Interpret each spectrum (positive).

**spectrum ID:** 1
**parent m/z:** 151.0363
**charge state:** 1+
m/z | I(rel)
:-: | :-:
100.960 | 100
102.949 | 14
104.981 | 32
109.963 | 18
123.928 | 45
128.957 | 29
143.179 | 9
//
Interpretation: Reads as inorganic or metal-containing ion. This scan alone may not settle the call. RT = 29.7 min

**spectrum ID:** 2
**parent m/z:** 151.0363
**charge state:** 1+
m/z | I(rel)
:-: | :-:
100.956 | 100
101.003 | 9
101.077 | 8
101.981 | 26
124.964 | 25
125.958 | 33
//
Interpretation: Reads as inorganic or metal-containing ion. RT = 30.1 min

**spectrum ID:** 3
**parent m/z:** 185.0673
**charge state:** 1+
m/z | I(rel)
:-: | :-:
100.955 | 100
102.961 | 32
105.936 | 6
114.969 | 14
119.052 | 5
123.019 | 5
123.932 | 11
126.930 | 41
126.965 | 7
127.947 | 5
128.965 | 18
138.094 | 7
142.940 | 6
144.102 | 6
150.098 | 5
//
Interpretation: Formula: undetermined. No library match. RT = 28.8 min

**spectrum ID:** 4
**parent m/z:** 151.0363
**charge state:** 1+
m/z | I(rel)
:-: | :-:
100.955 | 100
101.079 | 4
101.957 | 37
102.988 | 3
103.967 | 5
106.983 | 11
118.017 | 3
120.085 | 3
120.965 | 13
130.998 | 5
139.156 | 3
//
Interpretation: Reads as inorganic or metal-containing ion. This scan alone may not settle the call. RT = 29.8 min

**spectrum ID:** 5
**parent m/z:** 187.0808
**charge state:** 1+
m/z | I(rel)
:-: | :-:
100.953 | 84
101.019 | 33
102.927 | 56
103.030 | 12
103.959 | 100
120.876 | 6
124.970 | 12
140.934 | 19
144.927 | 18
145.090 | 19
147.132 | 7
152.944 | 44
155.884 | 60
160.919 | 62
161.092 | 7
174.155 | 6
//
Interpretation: Reads as inorganic or metal-containing ion. This scan alone may not settle the call. RT = 29.7 min

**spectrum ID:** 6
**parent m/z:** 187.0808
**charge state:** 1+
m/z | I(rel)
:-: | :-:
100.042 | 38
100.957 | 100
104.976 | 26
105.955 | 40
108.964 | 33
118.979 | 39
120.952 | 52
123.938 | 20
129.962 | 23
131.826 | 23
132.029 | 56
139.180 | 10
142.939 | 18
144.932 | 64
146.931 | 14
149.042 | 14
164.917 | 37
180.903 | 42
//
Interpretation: Reads as inorganic or metal-containing ion. This scan alone may not settle the call. RT = 29.3 min

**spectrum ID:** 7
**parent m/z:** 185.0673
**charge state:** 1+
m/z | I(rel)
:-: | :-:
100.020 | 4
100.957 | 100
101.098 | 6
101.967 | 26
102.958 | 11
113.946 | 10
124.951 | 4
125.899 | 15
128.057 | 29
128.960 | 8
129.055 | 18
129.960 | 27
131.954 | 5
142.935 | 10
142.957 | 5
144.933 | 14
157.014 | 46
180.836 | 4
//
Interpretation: Formula: undetermined. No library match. RT = 30.0 min

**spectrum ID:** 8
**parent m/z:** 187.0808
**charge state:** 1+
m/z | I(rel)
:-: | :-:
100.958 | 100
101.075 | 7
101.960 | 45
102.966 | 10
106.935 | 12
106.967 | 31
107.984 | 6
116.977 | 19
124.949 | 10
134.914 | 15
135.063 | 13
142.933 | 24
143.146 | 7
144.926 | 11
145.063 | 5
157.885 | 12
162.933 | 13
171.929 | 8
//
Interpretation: Reads as inorganic or metal-containing ion. This scan alone may not settle the call. RT = 29.4 min

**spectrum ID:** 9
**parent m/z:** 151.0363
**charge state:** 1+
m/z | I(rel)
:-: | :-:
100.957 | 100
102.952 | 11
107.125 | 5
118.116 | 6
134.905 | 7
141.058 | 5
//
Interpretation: Reads as inorganic or metal-containing ion. This scan alone may not settle the call. RT = 29.9 min

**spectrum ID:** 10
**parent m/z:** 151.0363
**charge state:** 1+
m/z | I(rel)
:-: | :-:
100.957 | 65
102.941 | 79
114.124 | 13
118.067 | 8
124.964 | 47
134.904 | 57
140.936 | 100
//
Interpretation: Reads as inorganic or metal-containing ion. This scan alone may not settle the call. RT = 28.5 min

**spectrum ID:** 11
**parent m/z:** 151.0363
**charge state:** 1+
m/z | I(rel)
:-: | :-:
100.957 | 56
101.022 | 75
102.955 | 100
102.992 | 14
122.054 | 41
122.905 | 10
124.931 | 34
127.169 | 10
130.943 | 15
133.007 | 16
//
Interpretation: Reads as inorganic or metal-containing ion. This scan alone may not settle the call. RT = 29.3 min

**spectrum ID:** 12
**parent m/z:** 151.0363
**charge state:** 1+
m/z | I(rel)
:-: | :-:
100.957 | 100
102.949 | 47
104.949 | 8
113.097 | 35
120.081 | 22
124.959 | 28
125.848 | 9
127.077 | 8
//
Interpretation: Reads as inorganic or metal-containing ion. RT = 29.4 min

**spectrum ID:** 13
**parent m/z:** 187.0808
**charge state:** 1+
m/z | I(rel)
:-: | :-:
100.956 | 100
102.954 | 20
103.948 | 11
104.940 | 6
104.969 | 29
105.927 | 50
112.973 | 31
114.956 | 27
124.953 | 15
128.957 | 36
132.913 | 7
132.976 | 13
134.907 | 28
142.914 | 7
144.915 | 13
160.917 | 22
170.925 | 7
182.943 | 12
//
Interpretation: Reads as inorganic or metal-containing ion. This scan alone may not settle the call. RT = 29.6 min

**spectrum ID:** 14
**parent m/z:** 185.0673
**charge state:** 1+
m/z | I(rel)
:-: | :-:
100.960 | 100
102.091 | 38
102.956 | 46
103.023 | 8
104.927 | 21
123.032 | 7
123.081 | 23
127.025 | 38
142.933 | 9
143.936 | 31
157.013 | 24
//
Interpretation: Formula: undetermined. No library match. RT = 29.9 min

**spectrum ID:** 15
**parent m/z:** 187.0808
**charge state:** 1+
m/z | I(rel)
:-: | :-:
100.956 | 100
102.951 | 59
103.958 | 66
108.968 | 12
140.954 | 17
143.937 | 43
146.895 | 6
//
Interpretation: Reads as inorganic or metal-containing ion. RT = 29.5 min

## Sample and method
MS platform: 6530 QTOF/MS
Run type: blank
Data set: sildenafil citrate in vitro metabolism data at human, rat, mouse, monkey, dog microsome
Keywords: sildenafil, liver microsome, metabolite, metabolism
